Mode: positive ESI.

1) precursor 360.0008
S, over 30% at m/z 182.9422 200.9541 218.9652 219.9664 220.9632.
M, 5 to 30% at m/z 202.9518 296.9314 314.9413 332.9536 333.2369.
Likely inorganic or metal-containing ion. Estimated probability 0.80. Elutes at 11 s.

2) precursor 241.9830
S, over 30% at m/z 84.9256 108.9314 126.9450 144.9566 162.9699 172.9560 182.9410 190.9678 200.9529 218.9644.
Likely inorganic or metal-containing ion. Estimated probability 0.80. Elutes at 12 s.

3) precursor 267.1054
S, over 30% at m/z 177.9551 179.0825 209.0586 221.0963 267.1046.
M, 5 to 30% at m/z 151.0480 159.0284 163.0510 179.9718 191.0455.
Unassigned. Elutes at 22 s.

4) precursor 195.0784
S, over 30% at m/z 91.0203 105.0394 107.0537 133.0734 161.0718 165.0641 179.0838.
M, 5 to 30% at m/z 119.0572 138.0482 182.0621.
Not annotated. Elutes at 27 s.

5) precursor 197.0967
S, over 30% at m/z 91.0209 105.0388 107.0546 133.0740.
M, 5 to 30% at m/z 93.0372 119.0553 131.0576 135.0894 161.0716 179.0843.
Neutral losses: H2O to 179.0843. Elutes at 30 s.

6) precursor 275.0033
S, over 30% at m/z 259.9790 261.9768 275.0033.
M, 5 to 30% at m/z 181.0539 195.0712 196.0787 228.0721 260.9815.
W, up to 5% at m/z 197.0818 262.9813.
Likely inorganic or metal-containing ion. This scan alone may not settle the call. Estimated probability 0.78. Elutes at 43 s.

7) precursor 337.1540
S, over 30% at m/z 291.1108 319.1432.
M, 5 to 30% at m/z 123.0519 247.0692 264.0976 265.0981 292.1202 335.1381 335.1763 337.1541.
Neutral losses: H2O to 319.1432, C2H6O to 291.1108. Elutes at 53 s.

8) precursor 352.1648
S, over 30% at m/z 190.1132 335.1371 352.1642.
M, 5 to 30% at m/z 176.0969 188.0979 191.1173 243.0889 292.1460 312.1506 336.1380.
Neutral losses: NH3 to 335.1371, C6H10O5 to 190.1132. Elutes at 58 s.

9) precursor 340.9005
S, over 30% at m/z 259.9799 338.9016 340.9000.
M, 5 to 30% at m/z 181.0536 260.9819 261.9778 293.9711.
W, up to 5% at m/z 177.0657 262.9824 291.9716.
Likely inorganic or metal-containing ion. Estimated probability 0.80. Elutes at 70 s.

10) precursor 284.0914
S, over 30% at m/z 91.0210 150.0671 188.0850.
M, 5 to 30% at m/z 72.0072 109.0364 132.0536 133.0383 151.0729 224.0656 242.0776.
Neutral losses: C2H2O to 242.0776. Small ions: 72.0072 C2H2NO2+. Elutes at 74 s.

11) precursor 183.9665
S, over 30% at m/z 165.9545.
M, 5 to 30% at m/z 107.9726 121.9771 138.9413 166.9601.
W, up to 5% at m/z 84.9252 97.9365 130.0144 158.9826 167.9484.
Likely inorganic or metal-containing ion. Estimated probability 0.80. Elutes at 81 s.

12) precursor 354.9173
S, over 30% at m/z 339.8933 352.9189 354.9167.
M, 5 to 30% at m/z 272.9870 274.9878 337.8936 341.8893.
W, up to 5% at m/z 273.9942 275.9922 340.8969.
Likely inorganic or metal-containing ion. Estimated probability 0.80. Elutes at 103 s.

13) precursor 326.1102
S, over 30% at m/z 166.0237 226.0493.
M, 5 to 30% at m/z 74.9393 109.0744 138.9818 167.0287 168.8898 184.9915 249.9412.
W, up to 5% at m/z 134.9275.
No annotation. Elutes at 105 s.

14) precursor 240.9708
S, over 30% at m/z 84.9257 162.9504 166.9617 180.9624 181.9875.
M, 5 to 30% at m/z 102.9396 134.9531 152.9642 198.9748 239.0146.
Likely inorganic or metal-containing ion. This scan alone may not settle the call. Estimated probability 0.77. Elutes at 105 s.

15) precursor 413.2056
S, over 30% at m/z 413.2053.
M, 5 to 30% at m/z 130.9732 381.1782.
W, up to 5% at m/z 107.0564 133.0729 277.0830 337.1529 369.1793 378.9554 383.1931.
Neutral losses: CH2O to 383.1931, CH4O to 381.1782. Elutes at 110 s.

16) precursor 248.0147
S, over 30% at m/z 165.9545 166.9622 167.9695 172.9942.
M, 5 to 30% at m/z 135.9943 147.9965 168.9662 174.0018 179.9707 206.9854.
Likely inorganic or metal-containing ion. Estimated probability 0.80. Elutes at 122 s.

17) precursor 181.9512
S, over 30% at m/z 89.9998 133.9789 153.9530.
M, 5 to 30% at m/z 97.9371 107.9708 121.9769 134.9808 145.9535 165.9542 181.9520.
Likely inorganic or metal-containing ion. Estimated probability 0.80. Elutes at 125 s.

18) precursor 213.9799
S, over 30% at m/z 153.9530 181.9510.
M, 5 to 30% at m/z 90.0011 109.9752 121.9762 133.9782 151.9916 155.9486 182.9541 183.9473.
Likely inorganic or metal-containing ion. Estimated probability 0.80. Elutes at 125 s.

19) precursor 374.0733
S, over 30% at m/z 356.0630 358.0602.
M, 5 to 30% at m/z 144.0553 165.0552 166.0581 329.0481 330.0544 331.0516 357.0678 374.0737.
Neutral losses: H2O to 356.0630, CH3NO to 329.0481. Elutes at 149 s.

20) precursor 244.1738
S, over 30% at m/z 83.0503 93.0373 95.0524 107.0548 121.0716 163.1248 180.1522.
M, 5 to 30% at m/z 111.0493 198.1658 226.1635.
Neutral losses: H2O to 226.1635, CH2O2 to 198.1658. Elutes at 152 s.

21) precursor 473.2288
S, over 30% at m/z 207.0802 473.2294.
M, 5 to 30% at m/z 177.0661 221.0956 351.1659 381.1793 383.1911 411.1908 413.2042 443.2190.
Neutral losses: CH2O to 443.2190, C2H4O2 to 413.2042. Elutes at 160 s.

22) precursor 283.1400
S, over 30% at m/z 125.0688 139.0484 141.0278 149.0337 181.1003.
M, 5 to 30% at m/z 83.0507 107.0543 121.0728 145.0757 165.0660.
Small ions: 141.0278 C5H5N2O3+, 83.0507 C5H7O+. Elutes at 165 s.

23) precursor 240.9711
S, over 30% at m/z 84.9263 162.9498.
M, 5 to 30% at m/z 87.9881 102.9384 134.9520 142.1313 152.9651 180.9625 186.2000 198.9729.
Likely inorganic or metal-containing ion. Estimated probability 0.80. Elutes at 173 s.

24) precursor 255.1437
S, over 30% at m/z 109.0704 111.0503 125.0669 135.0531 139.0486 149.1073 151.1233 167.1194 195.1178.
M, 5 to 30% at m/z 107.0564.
Small ions: 151.1233 C9H15N2+. Elutes at 189 s.

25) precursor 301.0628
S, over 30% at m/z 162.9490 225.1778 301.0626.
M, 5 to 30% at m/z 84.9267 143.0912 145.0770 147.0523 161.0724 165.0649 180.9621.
Likely inorganic or metal-containing ion. This scan alone may not settle the call. Estimated probability 0.76. Elutes at 192 s.

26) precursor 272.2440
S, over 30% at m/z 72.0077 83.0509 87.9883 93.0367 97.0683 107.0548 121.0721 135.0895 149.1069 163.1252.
Small ions: 72.0077 C2H2NO2+. Elutes at 200 s.

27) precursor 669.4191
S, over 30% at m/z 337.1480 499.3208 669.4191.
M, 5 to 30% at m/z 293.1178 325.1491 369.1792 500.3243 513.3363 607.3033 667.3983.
Candidate ion formulas, none certain: C36H61O11+ 0.09. Elutes at 204 s.

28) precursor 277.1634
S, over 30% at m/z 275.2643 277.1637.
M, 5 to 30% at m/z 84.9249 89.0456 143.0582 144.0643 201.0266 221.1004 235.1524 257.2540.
Neutral losses: C2H2O to 235.1524, C4H8 to 221.1004. Elutes at 219 s.

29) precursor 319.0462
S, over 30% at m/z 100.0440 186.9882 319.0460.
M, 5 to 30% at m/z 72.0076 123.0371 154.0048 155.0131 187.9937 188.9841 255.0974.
Candidate ion formulas, none certain: C9H12N4O7P+ 0.67. If right, neutral C9H11N4O7P, [M+H]+. Small ions: 72.0076 C2H2NO2+. Elutes at 223 s.

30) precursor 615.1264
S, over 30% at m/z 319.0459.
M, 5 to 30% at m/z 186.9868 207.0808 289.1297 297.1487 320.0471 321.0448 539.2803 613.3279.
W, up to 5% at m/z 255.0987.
Candidate ion formulas, none certain: C22H33O16P2+ 0.08. Elutes at 223 s.

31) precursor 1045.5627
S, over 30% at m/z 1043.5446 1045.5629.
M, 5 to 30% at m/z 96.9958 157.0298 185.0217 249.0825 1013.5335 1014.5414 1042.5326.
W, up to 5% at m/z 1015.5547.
Neutral losses: CH2O to 1015.5547, CH4O to 1013.5335. Elutes at 229 s.

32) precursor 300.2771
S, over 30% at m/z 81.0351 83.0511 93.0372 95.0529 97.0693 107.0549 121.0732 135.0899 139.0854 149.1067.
Small ions: 81.0351 C5H5O+. Elutes at 231 s.

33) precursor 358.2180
S, over 30% at m/z 358.2184 [C25H28NO+ precursor].
M, 5 to 30% at m/z 342.1864 [C24H24NO+ (CH4 lost)] 343.1904.
W, up to 5% at m/z 119.0554 167.9709 195.0987 222.0983 237.1126 313.1587 [C23H21O+ (C2H7N lost)] 344.1926.
Ion formula probably C25H28NO+. Estimated probability 0.68. Elutes at 243 s.

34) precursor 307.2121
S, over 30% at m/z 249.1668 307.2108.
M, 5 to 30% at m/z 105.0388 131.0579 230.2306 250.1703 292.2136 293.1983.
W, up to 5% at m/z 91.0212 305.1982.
Candidate ion formulas, none certain: C15H31O6+ 0.23. Elutes at 244 s.

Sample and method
Sample origin: Cyanobacteria
Mass spectrometer: maXis
Method: C18 reversed phase, ESI, maXis Q-TOF
Dataset: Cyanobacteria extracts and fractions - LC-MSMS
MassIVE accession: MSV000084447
